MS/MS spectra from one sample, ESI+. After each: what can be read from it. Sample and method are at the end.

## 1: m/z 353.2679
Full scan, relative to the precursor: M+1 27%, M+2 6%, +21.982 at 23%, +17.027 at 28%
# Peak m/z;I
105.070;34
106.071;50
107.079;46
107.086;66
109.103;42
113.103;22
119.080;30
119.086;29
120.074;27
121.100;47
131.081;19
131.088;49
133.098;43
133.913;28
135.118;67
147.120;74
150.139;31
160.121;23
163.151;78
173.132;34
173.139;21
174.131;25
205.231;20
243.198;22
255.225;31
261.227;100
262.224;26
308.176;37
The ion is C21H37O4+. A better scan would help confirm this. Much of the strong signal is not assigned to this ion. Eluted at 2.0 min. CE 20.

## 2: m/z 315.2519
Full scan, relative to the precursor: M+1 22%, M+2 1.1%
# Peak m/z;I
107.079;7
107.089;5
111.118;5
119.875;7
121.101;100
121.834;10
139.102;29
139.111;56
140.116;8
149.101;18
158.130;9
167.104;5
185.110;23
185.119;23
[M+H]+ of C18H34O4; best candidate, uncertain: Dibutyl sebacate, CCCCOC(=O)CCCCCCCCC(=O)OCCCC. Class: Fatty Acyls. Estimated probability 0.60. Eluted at 2.3 min. CE 20.
Structure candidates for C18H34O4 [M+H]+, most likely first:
  Dibutyl sebacate, CCCCOC(=O)CCCCCCCCC(=O)OCCCC, p=0.60
  bis(2-methylpropyl) decanedioate, CC(C)COC(=O)CCCCCCCCC(=O)OCC(C)C, p=0.06
  none of these, p=0.34

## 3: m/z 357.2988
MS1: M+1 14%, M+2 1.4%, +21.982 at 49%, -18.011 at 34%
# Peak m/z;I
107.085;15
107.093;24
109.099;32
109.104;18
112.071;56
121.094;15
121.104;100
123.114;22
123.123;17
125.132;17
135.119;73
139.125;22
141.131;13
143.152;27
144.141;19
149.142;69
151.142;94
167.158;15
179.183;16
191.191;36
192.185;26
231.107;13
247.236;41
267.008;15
Best ion formula, uncertain: C21H41O4+. A better scan would help confirm this. Much of the strong signal is not assigned to this ion. Eluted at 2.6 min. CE 20.

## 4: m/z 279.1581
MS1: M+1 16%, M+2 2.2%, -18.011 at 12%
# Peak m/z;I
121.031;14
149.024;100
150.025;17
Likely formula C16H22O4 ([M+H]+, ion C16H23O4+). Class: Benzene and substituted derivatives. A better scan would help confirm this. Estimated probability 0.71. Eluted at 3.1 min. CE 20.
Structure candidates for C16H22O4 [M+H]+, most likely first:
  Dibutyl phthalate, CCCCOC(=O)c1ccccc1C(=O)OCCCC, p=0.30
  Diisobutyl phthalate, CC(C)COC(=O)c1ccccc1C(=O)OCC(C)C, p=0.04
  none of these, p=0.66

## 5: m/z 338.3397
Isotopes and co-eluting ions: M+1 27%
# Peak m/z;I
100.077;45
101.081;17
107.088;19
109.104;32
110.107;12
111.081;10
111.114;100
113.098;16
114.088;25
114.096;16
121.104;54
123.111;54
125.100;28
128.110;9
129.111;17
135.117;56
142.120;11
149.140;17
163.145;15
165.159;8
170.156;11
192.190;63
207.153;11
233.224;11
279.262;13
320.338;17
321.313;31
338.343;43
Mass differences fit NH3 to 321.313. Fragments: 321.313 C22H41O+, 135.117 C10H15+, 100.077 C5H10NO+. Best ion formula, uncertain: C22H44NO+. Much of the strong signal is not assigned to this ion. Eluted at 3.4 min. CE 20.

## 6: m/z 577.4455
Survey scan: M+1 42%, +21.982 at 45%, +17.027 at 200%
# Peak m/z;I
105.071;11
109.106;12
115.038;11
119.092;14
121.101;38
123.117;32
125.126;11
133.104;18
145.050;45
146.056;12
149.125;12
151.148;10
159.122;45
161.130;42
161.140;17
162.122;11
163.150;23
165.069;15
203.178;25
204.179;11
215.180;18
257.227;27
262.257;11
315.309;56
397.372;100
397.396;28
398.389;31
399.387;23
Best ion formula, uncertain: C35H61O6+. Estimated probability 0.72. Eluted at 3.4 min. CE 20.
Structure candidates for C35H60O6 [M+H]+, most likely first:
  CC(C)C(C)CCC(C)C1CCC2C3=CCC4C(C)C(OC5OC(CO)C(O)C(O)C5O)CCC4(C)C3CCC21C, p=0.10
  Daucosterol, CCC(CCC(C)C1CCC2C3CC=C4CC(OC5OC(CO)C(O)C(O)C5O)CCC4(C)C3CCC12C)C(C)C, p=0.03
  none of these, p=0.87

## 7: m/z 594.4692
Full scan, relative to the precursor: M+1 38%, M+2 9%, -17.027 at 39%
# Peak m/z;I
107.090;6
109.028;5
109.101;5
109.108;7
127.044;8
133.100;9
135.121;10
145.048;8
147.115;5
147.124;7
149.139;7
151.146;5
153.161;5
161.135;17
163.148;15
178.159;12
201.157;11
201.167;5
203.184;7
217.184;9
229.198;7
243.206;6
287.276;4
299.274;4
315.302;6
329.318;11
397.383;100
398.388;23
Peaks explained: 397.383 C29H49+, 329.318 C24H41+, 178.159 C12H20N+, 163.148 C12H19+. [M+NH4]+ of C35H60O6; a weak lead is Daucosterol, CCC(CCC(C)C1CCC2C3CC=C4CC(OC5OC(CO)C(O)C(O)C5O)CCC4(C)C3CCC12C)C(C)C or something close to it. Class: Steroids and steroid derivatives. Estimated probability 0.56. Eluted at 3.4 min. CE 20.

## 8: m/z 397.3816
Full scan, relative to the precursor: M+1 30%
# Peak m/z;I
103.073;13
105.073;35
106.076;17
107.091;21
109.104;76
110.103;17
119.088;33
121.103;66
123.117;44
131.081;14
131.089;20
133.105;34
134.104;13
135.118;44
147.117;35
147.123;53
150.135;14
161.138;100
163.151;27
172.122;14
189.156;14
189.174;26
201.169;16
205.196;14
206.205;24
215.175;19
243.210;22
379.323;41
Best ion formula, uncertain: C29H49+. A better scan would help confirm this. Much of the strong signal is not assigned to this ion. Eluted at 3.4 min. CE 20.

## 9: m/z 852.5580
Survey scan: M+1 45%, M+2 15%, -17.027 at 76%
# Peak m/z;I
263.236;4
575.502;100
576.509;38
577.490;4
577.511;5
Fragments: 575.502 C37H67O4+, 263.236 C18H31O+. Best ion formula, uncertain: C43H83NO13P+. Estimated probability 0.85. Eluted at 3.7 min. CE 20.

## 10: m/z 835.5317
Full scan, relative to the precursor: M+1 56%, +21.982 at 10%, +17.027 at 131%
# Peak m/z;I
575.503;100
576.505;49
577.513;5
A weak lead: PI 34:2, C43H79O13P, [M+H]+. Estimated probability 0.63. Eluted at 3.7 min. CE 20.

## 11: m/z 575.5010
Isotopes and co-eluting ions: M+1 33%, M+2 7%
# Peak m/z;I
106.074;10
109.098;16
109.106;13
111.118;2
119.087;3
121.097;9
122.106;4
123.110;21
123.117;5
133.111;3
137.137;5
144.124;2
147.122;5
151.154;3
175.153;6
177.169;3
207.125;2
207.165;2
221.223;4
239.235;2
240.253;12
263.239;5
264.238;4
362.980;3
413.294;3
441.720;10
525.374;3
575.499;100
Best ion formula, uncertain: C37H67O4+. A better scan would help confirm this. Eluted at 3.7 min. CE 20.

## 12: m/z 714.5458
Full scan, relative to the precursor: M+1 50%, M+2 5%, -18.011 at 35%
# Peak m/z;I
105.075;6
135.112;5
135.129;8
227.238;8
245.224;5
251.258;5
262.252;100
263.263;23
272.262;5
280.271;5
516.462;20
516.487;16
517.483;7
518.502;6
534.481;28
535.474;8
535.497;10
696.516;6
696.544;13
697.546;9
Mass differences fit C6H12O6 to 534.481. Fragments: 516.462 C30H62NO5+, 262.252 C18H32N+. A weak lead: HexCer 34:2;O3, C40H75NO9, [M+H]+. Estimated probability 0.58. Eluted at 3.8 min. CE 20.

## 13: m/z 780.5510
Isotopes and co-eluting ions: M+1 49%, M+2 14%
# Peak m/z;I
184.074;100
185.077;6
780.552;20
Likely formula C44H78NO8P ([M+H]+, ion C44H79NO8P+). Class: Glycerophospholipids. A better scan would help confirm this. Estimated probability 0.88. Eluted at 3.8 min. CE 20.

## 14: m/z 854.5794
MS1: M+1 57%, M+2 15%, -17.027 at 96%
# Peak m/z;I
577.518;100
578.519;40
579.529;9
Likely formula C43H81O13P ([M+NH4]+, ion C43H85NO13P+). Class: Glycerophospholipids. Estimated probability 0.87. Eluted at 3.9 min. CE 20.

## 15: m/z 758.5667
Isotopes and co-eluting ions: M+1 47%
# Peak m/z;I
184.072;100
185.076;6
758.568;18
A weak lead: PC 34:2, C42H80NO8P, [M+H]+. Estimated probability 0.54. Eluted at 4.2 min. CE 20.

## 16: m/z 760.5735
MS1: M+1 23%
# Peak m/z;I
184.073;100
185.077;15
Likely the lipid PC 34:2 (C42H80NO8P, [M+H]+). The selected precursor is its M+2 isotope peak. Estimated probability 0.76. Eluted at 4.2 min. CE 20.

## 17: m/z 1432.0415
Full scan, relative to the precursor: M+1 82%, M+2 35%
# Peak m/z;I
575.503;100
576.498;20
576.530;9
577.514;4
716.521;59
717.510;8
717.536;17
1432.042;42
The ion is C78H149N2O16P2+. This ion alone may not settle the call. Much of the strong signal is not assigned to this ion. Eluted at 4.2 min. CE 20.

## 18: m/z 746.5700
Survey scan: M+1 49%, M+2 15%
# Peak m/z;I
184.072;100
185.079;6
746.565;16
Likely formula C41H80NO8P ([M+H]+, ion C41H81NO8P+). Class: Glycerophospholipids. Estimated probability 0.86. Eluted at 4.3 min. CE 20.

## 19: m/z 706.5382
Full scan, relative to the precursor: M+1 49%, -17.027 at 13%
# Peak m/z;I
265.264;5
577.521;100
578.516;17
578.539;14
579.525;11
Fragments: 578.516 C36H68NO4+, 577.521 C37H69O4+. [M+NH4]+ of C38H73O8P; probably CCCCCCCCC=CCCCCCCCC(=O)OC(COC(=O)CCCCCCCCCCCCCCC)COP(=O)(O)OC or a near isomer. Class: Glycerophospholipids. Estimated probability 0.71. Eluted at 4.3 min. CE 20.
Structure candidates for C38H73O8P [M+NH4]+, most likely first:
  CCCCCCCCC=CCCCCCCCC(=O)OC(COC(=O)CCCCCCCCCCCCCCC)COP(=O)(O)OC, p=0.71
  none of these, p=0.29

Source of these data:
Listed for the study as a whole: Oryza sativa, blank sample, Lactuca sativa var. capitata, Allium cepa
Instrument: Waters Xevo G2 Q-Tof
This injection: organism: Citrullus lanatus subsp. Vulgaris; tissue: fruit storage parenchyma(fruit flesh)
Project: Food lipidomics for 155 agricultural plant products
